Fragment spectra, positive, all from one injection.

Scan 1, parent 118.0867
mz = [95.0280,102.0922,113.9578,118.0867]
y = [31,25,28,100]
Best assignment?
Best ion formula, uncertain: C5H12NO2+. RT 2.1 min.

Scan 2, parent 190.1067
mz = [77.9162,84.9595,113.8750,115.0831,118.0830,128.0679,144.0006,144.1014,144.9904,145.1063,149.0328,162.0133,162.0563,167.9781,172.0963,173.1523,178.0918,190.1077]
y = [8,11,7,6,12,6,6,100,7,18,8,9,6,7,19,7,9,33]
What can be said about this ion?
Composition C8H16NO4+; not identified further. Likely class: Carboxylic acids and derivatives. This scan alone may not settle the call. RT 2.2 min.
Assigned peaks: 144.1014 C7H14NO2+; 172.0963 C8H14NO3+; 190.1077 precursor

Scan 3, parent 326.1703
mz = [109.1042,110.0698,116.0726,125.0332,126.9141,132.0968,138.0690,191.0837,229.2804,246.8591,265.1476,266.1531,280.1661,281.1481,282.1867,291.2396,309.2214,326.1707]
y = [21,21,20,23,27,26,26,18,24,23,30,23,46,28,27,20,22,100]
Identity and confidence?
Best ion formula, uncertain: C15H24N3O5+. This scan alone may not settle the call. RT 2.2 min.

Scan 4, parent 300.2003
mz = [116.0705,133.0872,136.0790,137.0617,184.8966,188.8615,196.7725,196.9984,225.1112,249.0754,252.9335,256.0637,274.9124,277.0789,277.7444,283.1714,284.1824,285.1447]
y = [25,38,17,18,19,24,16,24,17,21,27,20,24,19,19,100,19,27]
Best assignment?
Composition C12H30NO7+; not identified further. This scan alone may not settle the call. Much of the strong signal is not assigned to this ion. RT 2.2 min.

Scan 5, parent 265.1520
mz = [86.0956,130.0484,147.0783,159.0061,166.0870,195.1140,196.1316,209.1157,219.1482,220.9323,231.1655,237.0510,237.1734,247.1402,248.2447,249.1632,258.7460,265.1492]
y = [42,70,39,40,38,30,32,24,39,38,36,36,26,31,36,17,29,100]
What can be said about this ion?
Precursor loses H2O to 247.1402, H2S to 231.1655. By mass alone: 86.0956 C5H12N+. Commonly read as 86.0956 (leucine or isoleucine immonium), though other structures fit. RT 2.2 min.

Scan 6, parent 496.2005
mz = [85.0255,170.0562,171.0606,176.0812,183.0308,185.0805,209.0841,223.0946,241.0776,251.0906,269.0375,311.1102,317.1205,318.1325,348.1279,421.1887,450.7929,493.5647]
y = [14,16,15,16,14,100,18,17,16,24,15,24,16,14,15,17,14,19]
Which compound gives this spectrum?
Ion C20H34NO13+, likely [M+NH4]+ of C20H30O13; structure open. This scan alone may not settle the call. RT 2.2 min.
Possible structures for C20H30O13 [M+NH4]+ (probability): COc1cc(OC2OC(COC3OCC(O)C(O)C3O)C(O)C(O)C2O)cc(OC)c1OC: 0.08; Kelampayoside A, COc1cc(OC2OC(COC3OCC(O)(CO)C3O)C(O)C(O)C2O)cc(OC)c1OC: 0.05; none of these: 0.87
Assigned peaks: 185.0805 C9H13O4+; 223.0946 C12H15O4+; 251.0906 C13H15O5+; 317.1205 C14H21O8+; 318.1325 C17H20NO5+; 348.1279 C14H22NO9+

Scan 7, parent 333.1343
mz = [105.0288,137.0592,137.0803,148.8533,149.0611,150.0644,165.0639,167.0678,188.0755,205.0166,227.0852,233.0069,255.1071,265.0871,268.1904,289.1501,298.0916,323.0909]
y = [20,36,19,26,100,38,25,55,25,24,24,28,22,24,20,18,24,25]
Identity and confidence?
Best ion formula, uncertain: C18H21O6+. This scan alone may not settle the call. Much of the strong signal is not assigned to this ion. RT 2.2 min.

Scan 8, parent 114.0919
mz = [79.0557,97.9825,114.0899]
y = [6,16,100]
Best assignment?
Composition C6H12NO+; not identified further. This scan alone may not settle the call. RT 2.2 min.

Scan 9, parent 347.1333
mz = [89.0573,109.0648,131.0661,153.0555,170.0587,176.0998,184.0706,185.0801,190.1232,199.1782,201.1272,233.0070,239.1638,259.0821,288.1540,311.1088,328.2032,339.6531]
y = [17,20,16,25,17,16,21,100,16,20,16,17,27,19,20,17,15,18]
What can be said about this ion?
Best ion formula, uncertain: C15H23O9+. Much of the strong signal is not assigned to this ion. RT 2.3 min.

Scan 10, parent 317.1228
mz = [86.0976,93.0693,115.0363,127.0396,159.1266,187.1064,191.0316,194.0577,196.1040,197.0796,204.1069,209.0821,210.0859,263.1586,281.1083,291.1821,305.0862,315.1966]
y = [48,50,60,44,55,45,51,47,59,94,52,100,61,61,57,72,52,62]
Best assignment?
By mass alone: 86.0976 C5H12N+. Commonly read as 86.0976 (leucine or isoleucine immonium), though other structures fit. RT 2.3 min.

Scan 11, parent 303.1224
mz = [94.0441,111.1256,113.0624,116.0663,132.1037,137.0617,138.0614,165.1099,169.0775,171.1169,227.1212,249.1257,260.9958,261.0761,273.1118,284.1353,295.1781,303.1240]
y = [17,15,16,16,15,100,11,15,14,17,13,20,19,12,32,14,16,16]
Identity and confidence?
Best ion formula, uncertain: C17H19O5+. This scan alone may not settle the call. Much of the strong signal is not assigned to this ion. RT 2.3 min.

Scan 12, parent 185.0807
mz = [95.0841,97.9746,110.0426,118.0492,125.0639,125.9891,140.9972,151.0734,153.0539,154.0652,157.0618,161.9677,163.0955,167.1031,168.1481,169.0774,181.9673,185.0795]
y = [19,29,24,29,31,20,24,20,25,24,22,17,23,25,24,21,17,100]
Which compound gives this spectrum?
Best ion formula, uncertain: C9H13O4+. This scan alone may not settle the call. Much of the strong signal is not assigned to this ion. RT 2.3 min.

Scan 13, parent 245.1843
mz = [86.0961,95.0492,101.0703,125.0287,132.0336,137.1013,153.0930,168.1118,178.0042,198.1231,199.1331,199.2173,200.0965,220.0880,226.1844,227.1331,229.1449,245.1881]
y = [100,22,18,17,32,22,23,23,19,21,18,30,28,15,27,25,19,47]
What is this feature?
Best ion formula, uncertain: C12H25N2O3+. This scan alone may not settle the call. Much of the strong signal is not assigned to this ion. RT 2.3 min.

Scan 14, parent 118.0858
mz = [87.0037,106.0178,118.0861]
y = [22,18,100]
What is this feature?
Composition C5H12NO2+; not identified further. This scan alone may not settle the call. RT 2.3 min.

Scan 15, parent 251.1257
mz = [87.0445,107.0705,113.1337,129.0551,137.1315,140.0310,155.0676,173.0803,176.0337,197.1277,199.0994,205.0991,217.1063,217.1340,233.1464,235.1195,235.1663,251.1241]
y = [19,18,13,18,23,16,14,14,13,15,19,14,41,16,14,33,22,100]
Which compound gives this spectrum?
Best ion formula, uncertain: C12H20NaO4+. This scan alone may not settle the call. Much of the strong signal is not assigned to this ion. RT 2.3 min.

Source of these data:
Species: Homo sapiens
MS platform: maXis
Study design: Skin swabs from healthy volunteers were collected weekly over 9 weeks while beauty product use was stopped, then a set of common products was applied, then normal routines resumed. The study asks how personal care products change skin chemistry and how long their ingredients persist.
Treatment: common beauty products applied
Material: skin swab, Foot
Method: C18 positive ESI, maXis Q-TOF
Time: week 6.5
Clinical group: healthy
Dataset: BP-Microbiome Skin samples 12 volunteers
